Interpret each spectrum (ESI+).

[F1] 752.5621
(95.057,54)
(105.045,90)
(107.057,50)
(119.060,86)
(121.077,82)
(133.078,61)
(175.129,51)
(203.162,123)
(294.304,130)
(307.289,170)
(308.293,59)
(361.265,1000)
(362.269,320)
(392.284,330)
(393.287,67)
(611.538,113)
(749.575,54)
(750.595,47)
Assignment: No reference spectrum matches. No formula scored well. Low-mass fragments fit 119.060 C7H7N2+, 105.045 C6H5N2+. Eluted at 10.8 min.

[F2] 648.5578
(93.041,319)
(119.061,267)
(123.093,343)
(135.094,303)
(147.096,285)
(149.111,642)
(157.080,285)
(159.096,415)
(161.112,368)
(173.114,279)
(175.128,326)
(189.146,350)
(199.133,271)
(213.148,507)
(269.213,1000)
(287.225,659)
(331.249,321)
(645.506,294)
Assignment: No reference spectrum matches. No formula scored well. Low-mass fragments fit 119.061 C7H7N2+. Eluted at 10.9 min.

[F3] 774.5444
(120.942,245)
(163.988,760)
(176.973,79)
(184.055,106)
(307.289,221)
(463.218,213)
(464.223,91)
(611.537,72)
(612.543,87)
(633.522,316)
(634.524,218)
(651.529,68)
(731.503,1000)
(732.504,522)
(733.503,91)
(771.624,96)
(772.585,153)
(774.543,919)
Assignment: Tentative composition C45H77NO7P+. This scan alone may not settle the call. Estimated probability 0.72. Eluted at 10.9 min.
Peaks: 731.503 = C43H72O7P+ (C2H5N lost) | 774.543 = C45H77NO7P+ precursor

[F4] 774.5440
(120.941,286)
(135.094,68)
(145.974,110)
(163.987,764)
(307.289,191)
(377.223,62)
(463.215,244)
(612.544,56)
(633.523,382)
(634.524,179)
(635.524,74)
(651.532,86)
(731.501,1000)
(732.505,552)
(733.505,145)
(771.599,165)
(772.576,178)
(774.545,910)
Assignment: Tentative composition C45H77NO7P+. This scan alone may not settle the call. Eluted at 10.9 min.

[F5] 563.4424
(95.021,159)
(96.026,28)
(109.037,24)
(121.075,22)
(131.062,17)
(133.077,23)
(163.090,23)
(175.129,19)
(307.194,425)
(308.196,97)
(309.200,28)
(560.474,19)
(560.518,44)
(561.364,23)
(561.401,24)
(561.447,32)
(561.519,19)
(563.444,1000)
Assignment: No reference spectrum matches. No formula scored well. Low-mass fragments fit 133.077 C8H9N2+, 121.075 C7H9N2+. Eluted at 11.0 min.

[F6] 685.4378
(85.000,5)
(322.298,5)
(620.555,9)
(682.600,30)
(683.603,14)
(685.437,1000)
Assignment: Composition C42H63NaO4P+; not identified further. Another ion of the same compound would help confirm this. Eluted at 11.1 min.

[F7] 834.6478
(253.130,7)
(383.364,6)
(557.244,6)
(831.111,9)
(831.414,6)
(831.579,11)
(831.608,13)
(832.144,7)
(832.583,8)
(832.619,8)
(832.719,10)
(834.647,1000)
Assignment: Tentative composition C47H89NNaO9+. Another ion of the same compound would help confirm this. Eluted at 11.2 min.

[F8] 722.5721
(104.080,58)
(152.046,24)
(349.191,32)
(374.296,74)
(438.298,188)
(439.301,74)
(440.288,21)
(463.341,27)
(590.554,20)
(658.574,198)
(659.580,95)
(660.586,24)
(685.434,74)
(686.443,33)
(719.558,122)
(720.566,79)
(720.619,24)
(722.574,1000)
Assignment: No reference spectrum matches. No formula scored well. Low-mass fragments fit 152.046 C6H6N3O2+. Eluted at 11.6 min.

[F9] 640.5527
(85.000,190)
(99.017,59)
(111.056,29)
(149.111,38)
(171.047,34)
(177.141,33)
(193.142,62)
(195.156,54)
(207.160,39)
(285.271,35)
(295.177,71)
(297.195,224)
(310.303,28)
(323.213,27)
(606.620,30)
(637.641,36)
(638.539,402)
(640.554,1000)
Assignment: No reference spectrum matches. No formula scored well. Low-mass fragments fit 111.056 C5H7N2O+. Eluted at 11.7 min.

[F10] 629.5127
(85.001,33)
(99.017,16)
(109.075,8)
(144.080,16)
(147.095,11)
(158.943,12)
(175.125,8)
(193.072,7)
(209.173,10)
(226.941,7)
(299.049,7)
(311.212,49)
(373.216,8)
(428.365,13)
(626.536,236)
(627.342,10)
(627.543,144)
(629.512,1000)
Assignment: Likely inorganic or metal-containing ion. Estimated probability 0.80. Eluted at 11.8 min.

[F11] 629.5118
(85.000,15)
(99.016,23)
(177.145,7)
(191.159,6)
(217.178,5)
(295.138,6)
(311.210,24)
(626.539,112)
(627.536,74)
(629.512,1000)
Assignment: Likely inorganic or metal-containing ion. Estimated probability 0.80. Eluted at 11.8 min.

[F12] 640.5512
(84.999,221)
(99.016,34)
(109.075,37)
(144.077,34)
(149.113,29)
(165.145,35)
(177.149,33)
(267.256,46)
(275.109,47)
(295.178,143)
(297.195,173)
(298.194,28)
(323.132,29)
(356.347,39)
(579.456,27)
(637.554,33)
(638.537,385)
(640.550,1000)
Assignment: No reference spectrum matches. No formula scored well. Low-mass fragments fit 144.077 C5H10N3O2+. Eluted at 11.9 min.

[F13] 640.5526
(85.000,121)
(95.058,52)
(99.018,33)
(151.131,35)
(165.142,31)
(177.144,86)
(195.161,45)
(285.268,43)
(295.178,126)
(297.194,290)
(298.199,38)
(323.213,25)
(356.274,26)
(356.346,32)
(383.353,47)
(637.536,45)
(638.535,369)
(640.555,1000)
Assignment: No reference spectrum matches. Formula candidates: C38H74NO6+ 0.31. Eluted at 11.9 min.

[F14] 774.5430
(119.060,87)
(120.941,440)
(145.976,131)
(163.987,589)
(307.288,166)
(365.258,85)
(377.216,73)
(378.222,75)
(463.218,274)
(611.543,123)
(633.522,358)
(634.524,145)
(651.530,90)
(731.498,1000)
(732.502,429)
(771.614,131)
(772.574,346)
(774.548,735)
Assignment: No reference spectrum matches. No formula scored well. Mass differences fit C2H8NO4P to 633.522. Low-mass fragments fit 119.060 C7H7N2+. Eluted at 12.0 min.

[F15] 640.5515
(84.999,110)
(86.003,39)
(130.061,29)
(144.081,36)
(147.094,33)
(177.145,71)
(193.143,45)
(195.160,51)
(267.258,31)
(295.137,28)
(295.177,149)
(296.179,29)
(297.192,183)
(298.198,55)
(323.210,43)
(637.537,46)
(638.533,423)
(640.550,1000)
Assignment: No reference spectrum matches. No formula scored well. Low-mass fragments fit 144.081 C10H10N+. Eluted at 12.0 min.

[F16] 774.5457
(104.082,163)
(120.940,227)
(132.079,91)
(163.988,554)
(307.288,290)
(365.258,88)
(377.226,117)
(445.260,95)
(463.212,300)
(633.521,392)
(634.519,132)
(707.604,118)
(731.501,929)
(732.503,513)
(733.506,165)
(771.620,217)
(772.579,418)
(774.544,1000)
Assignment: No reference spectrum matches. No formula scored well. Low-mass fragments fit 104.082 C3H10N3O+. Eluted at 12.0 min.

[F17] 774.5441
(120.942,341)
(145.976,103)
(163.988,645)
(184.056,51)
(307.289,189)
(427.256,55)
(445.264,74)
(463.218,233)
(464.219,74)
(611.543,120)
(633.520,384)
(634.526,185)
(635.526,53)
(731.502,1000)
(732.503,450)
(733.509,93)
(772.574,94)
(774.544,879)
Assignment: Tentative composition C43H78NNaO7P+. Another ion of the same compound would help confirm this. Eluted at 12.1 min.

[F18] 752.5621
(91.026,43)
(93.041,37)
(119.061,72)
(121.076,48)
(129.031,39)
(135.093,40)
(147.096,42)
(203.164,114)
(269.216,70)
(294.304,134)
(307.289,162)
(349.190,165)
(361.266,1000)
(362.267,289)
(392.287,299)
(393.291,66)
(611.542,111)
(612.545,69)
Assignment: Tentatively the lipid PE O-38:5 (C43H78NO7P, [M+H]+). This scan alone may not settle the call. Estimated probability 0.68. Eluted at 12.1 min.
Peaks: 203.164 = C11H23O3+

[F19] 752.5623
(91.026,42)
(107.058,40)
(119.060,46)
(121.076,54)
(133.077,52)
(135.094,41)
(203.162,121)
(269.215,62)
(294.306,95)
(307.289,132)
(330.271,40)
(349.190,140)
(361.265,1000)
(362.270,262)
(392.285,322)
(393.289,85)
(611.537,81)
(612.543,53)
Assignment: Composition C43H79NO7P+; not identified further. This scan alone may not settle the call. Estimated probability 0.95. Eluted at 12.1 min.

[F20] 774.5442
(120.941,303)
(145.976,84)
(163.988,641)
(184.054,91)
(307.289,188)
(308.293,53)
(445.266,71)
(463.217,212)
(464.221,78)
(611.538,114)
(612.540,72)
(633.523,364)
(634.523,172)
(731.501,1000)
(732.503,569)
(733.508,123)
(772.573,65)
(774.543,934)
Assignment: Tentative composition C43H78NNaO7P+. Another ion of the same compound would help confirm this. Eluted at 12.1 min.

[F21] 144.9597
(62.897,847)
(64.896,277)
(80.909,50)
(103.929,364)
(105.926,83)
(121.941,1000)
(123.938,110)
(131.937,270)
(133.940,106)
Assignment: Likely inorganic or metal-containing ion. Estimated probability 0.80. Eluted at 12.2 min.

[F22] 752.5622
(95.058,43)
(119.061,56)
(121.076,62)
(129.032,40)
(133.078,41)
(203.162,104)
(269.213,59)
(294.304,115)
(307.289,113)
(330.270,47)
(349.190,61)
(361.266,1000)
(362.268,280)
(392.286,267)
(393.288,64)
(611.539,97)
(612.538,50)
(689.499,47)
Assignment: Composition C43H79NO7P+; not identified further. This scan alone may not settle the call. Estimated probability 0.95. Eluted at 12.2 min.
Peaks: 611.539 = C41H71O3+

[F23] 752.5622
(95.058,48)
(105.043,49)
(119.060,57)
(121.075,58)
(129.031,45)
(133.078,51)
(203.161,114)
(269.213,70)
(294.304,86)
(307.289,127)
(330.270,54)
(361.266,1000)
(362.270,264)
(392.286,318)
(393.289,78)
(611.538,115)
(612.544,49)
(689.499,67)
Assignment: Tentative composition C43H79NO7P+. This scan alone may not settle the call. Estimated probability 0.89. Eluted at 12.2 min.
Peaks: 129.031 = C2H10O4P+ | 611.538 = C41H71O3+

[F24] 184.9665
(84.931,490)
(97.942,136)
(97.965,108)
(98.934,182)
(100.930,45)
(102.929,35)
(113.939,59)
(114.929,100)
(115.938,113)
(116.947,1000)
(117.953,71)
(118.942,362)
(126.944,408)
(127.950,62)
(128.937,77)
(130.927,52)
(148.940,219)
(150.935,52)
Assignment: Likely inorganic or metal-containing ion. Estimated probability 0.80. Eluted at 12.3 min.

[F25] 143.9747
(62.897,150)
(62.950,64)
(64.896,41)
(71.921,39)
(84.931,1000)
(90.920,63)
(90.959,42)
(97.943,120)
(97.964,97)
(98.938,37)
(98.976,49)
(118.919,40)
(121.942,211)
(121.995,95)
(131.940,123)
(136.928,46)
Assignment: Likely inorganic or metal-containing ion. Estimated probability 0.80. Eluted at 12.4 min.

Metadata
Species: Sarcophyton glaucum
Mass spectrometer: maXis
Study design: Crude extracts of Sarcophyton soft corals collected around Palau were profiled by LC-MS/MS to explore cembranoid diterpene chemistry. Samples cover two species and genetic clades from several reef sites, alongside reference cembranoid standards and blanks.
Material: soft coral crude extract
Method: C18 reverse phase, ESI positive, maXis
Latitude and longitude as deposited: 7.21 N, 134.38 E
Extract: dichloromethane-methanol (1:1)
Strain: S. glaucum clade F
Setting: Neco Channel
Study: Sarcophyton coral samples from Palau
